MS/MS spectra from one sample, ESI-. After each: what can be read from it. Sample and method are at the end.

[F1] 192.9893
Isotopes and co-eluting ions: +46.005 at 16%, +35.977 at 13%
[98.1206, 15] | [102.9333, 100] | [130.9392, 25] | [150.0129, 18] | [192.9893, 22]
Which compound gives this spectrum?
Likely inorganic or metal-containing ion. Confidence 0.80. RT 472 s. Energy setting: 35.

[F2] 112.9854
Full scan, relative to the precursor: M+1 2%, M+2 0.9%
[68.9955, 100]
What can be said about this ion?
[M-H]- of C2HF3O2, probably Trifluoroacetic acid, O=C(O)C(F)(F)F. Likely class: Carboxylic acids and derivatives. Confidence 0.81. RT 473 s. Energy setting: 35.
Candidates for C2HF3O2 [M-H]-, with the chance of each: Trifluoroacetic acid, O=C(O)C(F)(F)F (81%) | not listed (19%)
Peaks: m/z 68.9955 CF3- (loss of CO2)

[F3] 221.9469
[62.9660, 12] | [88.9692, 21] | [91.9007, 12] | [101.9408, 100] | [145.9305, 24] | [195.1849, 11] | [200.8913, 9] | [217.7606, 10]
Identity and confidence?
Likely metal adduct ion. Confidence 0.60. RT 475 s. Energy setting: 35.

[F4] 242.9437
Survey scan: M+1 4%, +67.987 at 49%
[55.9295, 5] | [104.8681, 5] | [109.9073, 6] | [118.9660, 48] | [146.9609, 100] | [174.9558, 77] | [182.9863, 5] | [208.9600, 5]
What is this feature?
Likely inorganic or metal-containing ion. This scan alone may not settle the call. Confidence 0.78. RT 473 s. Energy setting: 35.

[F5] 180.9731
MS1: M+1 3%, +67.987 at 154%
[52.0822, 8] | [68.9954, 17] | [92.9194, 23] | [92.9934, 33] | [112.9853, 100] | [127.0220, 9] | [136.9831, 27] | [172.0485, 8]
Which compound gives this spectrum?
[M-H+HCOONa]- of C2HF3O2, probably Trifluoroacetic acid, O=C(O)C(F)(F)F. Likely class: Carboxylic acids and derivatives. Another ion of the same compound would help confirm this. Confidence 0.74. RT 473 s. Energy setting: 35.
Peaks: m/z 68.9954 CF3- (loss of C2HNaO4) | m/z 112.9853 C2F3O2- (loss of CHNaO2) | m/z 136.9831 C2HF3NaO2- (loss of CO2)

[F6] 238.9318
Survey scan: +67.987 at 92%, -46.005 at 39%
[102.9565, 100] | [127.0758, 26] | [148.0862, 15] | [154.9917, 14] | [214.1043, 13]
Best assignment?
Likely inorganic or metal-containing ion. This scan alone may not settle the call. Confidence 0.78. RT 475 s. Energy setting: 35.

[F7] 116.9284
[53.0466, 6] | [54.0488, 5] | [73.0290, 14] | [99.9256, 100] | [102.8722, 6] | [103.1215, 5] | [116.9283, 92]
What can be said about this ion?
Likely inorganic or metal-containing ion. This scan alone may not settle the call. Confidence 0.78. RT 473 s. Energy setting: 35.

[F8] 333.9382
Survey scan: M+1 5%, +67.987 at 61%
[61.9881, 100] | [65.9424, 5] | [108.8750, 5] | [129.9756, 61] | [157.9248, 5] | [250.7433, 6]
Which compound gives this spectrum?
Likely inorganic or metal-containing ion. Confidence 0.65. RT 474 s. Energy setting: 35.

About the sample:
Species: Vibrio cholerae
Mass spectrometer: Thermo Fusion Orbitrap
Study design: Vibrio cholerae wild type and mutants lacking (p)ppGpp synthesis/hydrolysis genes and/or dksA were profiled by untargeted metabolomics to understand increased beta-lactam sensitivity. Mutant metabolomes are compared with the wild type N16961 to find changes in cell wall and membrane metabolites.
Strain: N16961 background
Method: rp neg
Material: bacterial cells
Sample: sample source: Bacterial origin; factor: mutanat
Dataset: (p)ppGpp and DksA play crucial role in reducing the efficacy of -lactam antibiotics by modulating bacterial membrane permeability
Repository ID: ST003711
